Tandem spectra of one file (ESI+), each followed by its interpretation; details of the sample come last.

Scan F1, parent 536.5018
- 97.0666 : 76
- 121.1008 : 71 = C9H13+
- 163.1460 : 111
- 176.1153 : 92
- 205.0961 : 53
- 233.1692 : 57
- 249.1389 : 69
- 250.2533 : 70 = C17H32N+
- 252.2696 : 53
- 253.0350 : 96
- 256.2639 : 53 = C16H34NO+
- 262.2500 : 215 = C18H32N+
- 280.2634 : 582 = C18H34NO+
- 281.2635 : 149
- 282.2778 : 133 = C18H36NO+
- 298.2725 : 338 = C18H36NO2+
- 299.2769 : 55
- 309.1110 : 153
- 310.1090 : 72
- 325.2387 : 119
- 339.2581 : 58
- 353.2650 : 110
- 421.2256 : 71
- 518.4876 : 166 = C34H64NO2+ loss of H2O
- 520.4799 : 68
- 522.4892 : 53 = C33H64NO3+ loss of CH2
- 534.5221 : 58
- 536.5024 : 999 = precursor
Result: Likely formula C34H65NO3 ([M+H]+, ion C34H66NO3+). Observed at 8.9 min.

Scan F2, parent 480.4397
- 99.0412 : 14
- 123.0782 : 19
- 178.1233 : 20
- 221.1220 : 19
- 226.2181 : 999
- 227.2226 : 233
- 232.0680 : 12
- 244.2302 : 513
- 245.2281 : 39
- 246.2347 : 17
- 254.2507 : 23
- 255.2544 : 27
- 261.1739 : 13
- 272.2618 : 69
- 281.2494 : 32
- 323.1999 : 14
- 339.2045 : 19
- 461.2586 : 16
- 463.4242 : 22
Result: Best ion formula, uncertain: C30H58NO3+. This scan alone may not settle the call. Observed at 9.3 min.

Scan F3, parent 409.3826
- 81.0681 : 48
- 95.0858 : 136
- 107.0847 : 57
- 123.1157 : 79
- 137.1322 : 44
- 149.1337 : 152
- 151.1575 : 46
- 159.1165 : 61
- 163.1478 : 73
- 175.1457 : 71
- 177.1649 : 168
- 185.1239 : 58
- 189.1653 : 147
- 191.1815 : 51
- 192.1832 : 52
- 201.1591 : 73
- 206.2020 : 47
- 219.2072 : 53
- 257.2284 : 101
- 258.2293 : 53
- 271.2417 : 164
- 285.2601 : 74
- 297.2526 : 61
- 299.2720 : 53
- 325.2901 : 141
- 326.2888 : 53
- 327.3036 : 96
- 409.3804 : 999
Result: Best ion formula, uncertain: C30H49+. This scan alone may not settle the call. Observed at 9.2 min.

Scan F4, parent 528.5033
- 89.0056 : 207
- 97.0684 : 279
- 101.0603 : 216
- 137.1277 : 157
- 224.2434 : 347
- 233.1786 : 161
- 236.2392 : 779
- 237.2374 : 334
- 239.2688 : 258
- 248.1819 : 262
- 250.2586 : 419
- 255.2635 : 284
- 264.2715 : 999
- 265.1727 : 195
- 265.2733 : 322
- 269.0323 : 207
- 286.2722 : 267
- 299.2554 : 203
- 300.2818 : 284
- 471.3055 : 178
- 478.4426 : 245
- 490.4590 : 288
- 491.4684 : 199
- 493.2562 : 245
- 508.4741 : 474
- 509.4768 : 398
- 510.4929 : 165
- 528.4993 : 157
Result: Mass differences fit H2O to 510.4929. Low-mass fragments fit 101.0603 C5H9O2+. Observed at 9.0 min.

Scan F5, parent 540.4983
- 87.0498 : 45
- 101.0998 : 78
- 139.1491 : 61
- 177.1205 : 45
- 178.1674 : 50
- 221.1349 : 54
- 236.2232 : 55
- 238.2513 : 422 = C16H32N+
- 248.2323 : 50
- 250.2098 : 54
- 250.2536 : 999 = C17H32N+
- 251.2527 : 99
- 252.2597 : 79
- 264.2672 : 92 = C18H34N+
- 268.2543 : 112
- 272.2459 : 55
- 282.2797 : 105 = C18H36NO+
- 283.2300 : 50
- 286.2110 : 43
- 369.3642 : 58
- 464.4268 : 55
- 504.4830 : 84
- 506.4897 : 100
- 522.4861 : 640 = C33H64NO3+ loss of H2O
- 523.4866 : 276
- 523.5313 : 52
- 524.4942 : 48
- 538.2587 : 45
Result: Ion formula C33H66NO4+; adduct and structure open. This scan alone may not settle the call. Observed at 9.3 min.

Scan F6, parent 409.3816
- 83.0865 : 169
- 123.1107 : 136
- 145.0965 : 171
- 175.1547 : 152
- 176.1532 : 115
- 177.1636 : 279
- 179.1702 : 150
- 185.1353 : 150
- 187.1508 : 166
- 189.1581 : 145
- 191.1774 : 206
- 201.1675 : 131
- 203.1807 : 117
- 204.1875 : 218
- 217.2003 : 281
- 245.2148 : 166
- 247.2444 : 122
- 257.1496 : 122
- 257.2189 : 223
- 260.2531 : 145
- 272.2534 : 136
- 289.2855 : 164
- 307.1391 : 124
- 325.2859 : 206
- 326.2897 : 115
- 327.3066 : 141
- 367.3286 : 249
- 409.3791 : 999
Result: Ion formula C30H49+; adduct and structure open. This scan alone may not settle the call. Some main peaks are unassigned, so the spectrum may be mixed. Observed at 9.2 min.

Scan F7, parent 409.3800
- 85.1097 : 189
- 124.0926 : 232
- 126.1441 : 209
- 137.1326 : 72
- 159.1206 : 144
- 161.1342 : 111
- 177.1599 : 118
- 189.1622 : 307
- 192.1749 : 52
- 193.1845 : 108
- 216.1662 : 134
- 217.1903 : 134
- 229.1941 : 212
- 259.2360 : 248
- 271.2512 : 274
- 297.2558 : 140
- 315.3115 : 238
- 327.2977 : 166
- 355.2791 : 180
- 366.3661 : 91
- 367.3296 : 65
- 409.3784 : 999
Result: Best ion formula, uncertain: C30H49+. This scan alone may not settle the call. Some main peaks are unassigned, so the spectrum may be mixed. Observed at 9.2 min.

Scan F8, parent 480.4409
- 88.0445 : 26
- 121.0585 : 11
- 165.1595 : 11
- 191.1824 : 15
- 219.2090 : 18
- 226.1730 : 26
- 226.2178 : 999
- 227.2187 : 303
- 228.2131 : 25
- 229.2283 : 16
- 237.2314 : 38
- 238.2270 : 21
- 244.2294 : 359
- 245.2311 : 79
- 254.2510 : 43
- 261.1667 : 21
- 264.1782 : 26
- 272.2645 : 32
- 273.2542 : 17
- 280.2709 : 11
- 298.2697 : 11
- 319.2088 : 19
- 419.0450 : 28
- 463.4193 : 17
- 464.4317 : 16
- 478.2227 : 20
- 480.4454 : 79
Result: Best ion formula, uncertain: C30H58NO3+. This scan alone may not settle the call. Observed at 9.3 min.

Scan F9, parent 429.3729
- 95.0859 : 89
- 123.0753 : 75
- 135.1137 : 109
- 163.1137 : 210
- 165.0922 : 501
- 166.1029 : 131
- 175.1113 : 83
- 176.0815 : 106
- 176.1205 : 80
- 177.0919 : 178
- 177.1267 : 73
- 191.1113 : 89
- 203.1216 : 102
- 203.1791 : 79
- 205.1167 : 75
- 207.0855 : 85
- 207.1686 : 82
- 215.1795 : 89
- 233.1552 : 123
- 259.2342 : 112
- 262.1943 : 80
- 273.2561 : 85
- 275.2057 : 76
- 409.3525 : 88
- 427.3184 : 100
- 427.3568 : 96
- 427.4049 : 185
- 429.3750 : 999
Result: Low-mass fragments fit 95.0859 C7H11+. Observed at 9.1 min.

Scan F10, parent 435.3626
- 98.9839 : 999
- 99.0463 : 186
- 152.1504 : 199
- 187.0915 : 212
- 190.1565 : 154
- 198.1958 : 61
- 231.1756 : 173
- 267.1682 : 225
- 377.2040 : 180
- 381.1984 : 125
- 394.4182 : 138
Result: Ion formula C24H52O4P+; adduct and structure open. This scan alone may not settle the call. Observed at 9.2 min.

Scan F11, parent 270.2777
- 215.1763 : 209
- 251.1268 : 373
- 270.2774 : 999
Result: Best ion formula, uncertain: C17H36NO+. This scan alone may not settle the call. Observed at 8.9 min.

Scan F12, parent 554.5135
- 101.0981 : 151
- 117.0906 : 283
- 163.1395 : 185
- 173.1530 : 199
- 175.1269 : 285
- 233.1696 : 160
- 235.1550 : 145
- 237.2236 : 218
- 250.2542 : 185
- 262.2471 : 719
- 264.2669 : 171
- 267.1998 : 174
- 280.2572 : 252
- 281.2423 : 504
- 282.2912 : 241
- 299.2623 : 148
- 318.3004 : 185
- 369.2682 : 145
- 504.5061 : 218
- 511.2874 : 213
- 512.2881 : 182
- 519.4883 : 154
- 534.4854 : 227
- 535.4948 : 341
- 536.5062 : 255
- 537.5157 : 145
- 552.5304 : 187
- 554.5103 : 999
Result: Best ion formula, uncertain: C34H68NO4+. Observed at 9.2 min.

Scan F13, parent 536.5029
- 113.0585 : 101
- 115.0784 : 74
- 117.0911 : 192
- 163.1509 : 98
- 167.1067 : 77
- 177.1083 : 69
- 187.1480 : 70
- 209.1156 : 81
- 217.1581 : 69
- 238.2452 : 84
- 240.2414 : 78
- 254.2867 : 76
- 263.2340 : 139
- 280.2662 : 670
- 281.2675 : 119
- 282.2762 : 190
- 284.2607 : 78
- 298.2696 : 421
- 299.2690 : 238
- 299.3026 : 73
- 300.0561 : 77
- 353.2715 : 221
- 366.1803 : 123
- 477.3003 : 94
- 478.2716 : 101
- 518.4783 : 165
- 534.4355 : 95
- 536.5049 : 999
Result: Best ion formula, uncertain: C34H66NO3+. Observed at 9.0 min.

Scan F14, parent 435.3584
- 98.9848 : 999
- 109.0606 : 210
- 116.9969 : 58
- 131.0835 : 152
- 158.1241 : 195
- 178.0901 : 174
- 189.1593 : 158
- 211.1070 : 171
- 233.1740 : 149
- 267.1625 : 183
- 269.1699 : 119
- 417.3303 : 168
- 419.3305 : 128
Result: Tentatively Tris(2-ethylhexyl)phosphate, CCCCC(CC)COP(=O)(OCC(CC)CCCC)OCC(CC)CCCC or a related isomer (C24H51O4P, [M+H]+). Observed at 9.0 min.

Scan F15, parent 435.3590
- 98.9839 : 999 = H4O4P+
- 207.1669 : 93
- 249.1043 : 127
- 267.1700 : 135 = C12H28O4P+
- 395.8080 : 38
- 417.2569 : 99
Result: [M+H]+ of C24H51O4P; best candidate, uncertain: Tris(2-ethylhexyl)phosphate, CCCCC(CC)COP(=O)(OCC(CC)CCCC)OCC(CC)CCCC. Likely class: Organic phosphoric acids and derivatives. Observed at 9.2 min.
Candidates for C24H51O4P [M+H]+, with the chance of each: 0.61 Tris(2-ethylhexyl)phosphate, CCCCC(CC)COP(=O)(OCC(CC)CCCC)OCC(CC)CCCC | 0.07 didodecyl hydrogen phosphate, CCCCCCCCCCCCOP(=O)(O)OCCCCCCCCCCCC | 0.03 trioctyl phosphate, CCCCCCCCOP(=O)(OCCCCCCCC)OCCCCCCCC | 0.29 other

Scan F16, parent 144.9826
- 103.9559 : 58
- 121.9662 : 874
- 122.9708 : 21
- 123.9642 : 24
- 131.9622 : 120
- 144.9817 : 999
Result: Best ion formula, uncertain: C5H2N2NaS+. This scan alone may not settle the call. Observed at 9.1 min.

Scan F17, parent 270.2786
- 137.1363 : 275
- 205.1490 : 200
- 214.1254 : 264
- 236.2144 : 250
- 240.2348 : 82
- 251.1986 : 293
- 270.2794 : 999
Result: Best ion formula, uncertain: C17H36NO+. This scan alone may not settle the call. Some main peaks are unassigned, so the spectrum may be mixed. Observed at 9.1 min.

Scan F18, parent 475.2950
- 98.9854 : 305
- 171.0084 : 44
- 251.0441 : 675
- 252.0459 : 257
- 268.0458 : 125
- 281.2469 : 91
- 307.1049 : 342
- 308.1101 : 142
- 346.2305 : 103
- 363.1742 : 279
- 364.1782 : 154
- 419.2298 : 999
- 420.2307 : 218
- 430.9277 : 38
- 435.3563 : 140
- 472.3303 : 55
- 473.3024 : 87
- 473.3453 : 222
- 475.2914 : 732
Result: Best ion formula, uncertain: C28H44O4P+. This scan alone may not settle the call. Observed at 9.1 min.

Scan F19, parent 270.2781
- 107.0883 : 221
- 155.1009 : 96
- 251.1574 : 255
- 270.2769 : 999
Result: Best ion formula, uncertain: C17H36NO+. Observed at 9.2 min.

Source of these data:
Species: Homo sapiens
Acquired on: maXis
Preparation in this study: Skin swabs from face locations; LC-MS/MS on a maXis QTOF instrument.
Treatment: Colgate facial cleanser
Time: day 14, 4 hours after use
Material: facial skin swab
Data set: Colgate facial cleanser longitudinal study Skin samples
